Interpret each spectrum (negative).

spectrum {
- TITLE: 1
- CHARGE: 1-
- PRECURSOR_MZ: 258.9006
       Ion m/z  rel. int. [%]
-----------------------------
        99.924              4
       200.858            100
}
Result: Likely inorganic or metal-containing ion. This scan alone may not settle the call. Confidence 0.78. Eluted at 1446 s. CE 21.5.

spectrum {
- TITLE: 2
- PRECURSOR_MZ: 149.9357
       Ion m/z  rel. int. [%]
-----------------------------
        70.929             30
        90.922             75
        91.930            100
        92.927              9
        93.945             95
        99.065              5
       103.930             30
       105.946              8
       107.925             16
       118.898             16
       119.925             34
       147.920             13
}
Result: Likely inorganic or metal-containing ion. Confidence 0.80. Eluted at 1447 s. CE 21.5.

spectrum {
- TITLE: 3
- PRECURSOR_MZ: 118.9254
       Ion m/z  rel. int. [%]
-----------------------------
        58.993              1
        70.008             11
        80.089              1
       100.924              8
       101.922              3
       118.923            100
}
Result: Likely inorganic or metal-containing ion. This scan alone may not settle the call. Confidence 0.78. Eluted at 1447 s. CE 21.5.

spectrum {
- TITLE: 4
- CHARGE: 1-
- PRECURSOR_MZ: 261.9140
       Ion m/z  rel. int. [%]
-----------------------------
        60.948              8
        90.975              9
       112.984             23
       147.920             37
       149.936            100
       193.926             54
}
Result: Likely inorganic or metal-containing ion. Confidence 0.80. Eluted at 1447 s. CE 21.5.

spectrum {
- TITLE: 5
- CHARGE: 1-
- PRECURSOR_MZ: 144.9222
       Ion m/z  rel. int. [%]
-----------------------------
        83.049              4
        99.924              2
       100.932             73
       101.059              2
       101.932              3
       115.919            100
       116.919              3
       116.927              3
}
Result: Likely inorganic or metal-containing ion. Confidence 0.80. Eluted at 1447 s. CE 21.5.

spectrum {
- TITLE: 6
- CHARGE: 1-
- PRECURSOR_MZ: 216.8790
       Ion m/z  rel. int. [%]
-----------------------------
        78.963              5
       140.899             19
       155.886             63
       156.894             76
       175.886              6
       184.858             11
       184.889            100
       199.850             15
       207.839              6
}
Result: Likely inorganic or metal-containing ion. Confidence 0.80. Eluted at 1447 s. CE 21.5.

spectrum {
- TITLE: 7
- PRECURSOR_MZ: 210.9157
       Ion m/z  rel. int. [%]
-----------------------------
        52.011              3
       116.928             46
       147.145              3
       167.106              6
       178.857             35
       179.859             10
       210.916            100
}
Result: Likely inorganic or metal-containing ion. Confidence 0.80. Eluted at 1447 s. CE 21.5.

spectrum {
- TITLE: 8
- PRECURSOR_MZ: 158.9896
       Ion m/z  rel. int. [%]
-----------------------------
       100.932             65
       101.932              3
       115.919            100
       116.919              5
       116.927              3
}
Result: Likely inorganic or metal-containing ion. Confidence 0.80. The spectrum may be mixed. Eluted at 1448 s. CE 21.5.

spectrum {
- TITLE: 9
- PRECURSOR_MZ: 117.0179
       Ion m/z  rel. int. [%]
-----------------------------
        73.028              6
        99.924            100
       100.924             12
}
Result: Likely inorganic or metal-containing ion. Confidence 0.80. The spectrum may be mixed. Eluted at 1448 s. CE 21.5.

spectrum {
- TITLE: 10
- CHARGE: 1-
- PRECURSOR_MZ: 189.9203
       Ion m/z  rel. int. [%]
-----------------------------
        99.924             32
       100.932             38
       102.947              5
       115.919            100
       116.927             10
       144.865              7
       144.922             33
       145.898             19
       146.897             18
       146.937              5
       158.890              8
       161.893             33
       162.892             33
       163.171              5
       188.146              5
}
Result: Likely inorganic or metal-containing ion. Confidence 0.80. Eluted at 1448 s. CE 21.5.

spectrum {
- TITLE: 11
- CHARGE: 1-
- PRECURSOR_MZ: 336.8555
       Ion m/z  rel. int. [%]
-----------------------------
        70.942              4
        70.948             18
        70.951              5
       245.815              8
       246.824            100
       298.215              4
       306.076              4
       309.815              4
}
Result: Likely inorganic or metal-containing ion. This scan alone may not settle the call. Confidence 0.78. Eluted at 1448 s. CE 21.5.

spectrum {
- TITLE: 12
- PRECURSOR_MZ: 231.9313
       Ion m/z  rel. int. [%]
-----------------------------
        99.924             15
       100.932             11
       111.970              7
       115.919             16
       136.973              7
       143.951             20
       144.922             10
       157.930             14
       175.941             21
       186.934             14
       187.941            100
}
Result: Likely inorganic or metal-containing ion. Confidence 0.80. Eluted at 1448 s. CE 21.5.

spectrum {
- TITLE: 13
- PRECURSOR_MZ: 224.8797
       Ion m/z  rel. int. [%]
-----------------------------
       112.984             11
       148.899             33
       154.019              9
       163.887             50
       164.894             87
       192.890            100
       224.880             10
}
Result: Likely inorganic or metal-containing ion. Confidence 0.80. Eluted at 1449 s. CE 21.5.

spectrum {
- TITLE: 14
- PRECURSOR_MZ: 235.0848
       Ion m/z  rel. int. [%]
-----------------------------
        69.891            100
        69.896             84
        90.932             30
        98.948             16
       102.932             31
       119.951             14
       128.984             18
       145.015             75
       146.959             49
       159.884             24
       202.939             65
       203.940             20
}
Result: Likely inorganic or metal-containing ion. This scan alone may not settle the call. Confidence 0.78. Eluted at 1449 s. CE 21.5.

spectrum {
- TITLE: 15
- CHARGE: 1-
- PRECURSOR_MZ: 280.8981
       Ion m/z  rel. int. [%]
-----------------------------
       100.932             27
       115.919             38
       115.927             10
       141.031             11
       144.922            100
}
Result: Likely inorganic or metal-containing ion. Confidence 0.80. Eluted at 1449 s. CE 21.5.

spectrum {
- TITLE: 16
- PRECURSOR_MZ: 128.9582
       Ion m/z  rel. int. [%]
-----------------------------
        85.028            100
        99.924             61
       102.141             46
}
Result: Likely inorganic or metal-containing ion. This scan alone may not settle the call. Confidence 0.78. The spectrum may be mixed. Eluted at 1449 s. CE 21.5.

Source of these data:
Organism: Solanum lycopersicum
MS platform: Thermo Q Exactive Plus Orbitrap
Strain: Moneymaker
Extract: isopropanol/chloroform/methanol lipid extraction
Treatment: control (no waterlogging)
Material: roots
Method: C30 reversed phase, negative mode
Sample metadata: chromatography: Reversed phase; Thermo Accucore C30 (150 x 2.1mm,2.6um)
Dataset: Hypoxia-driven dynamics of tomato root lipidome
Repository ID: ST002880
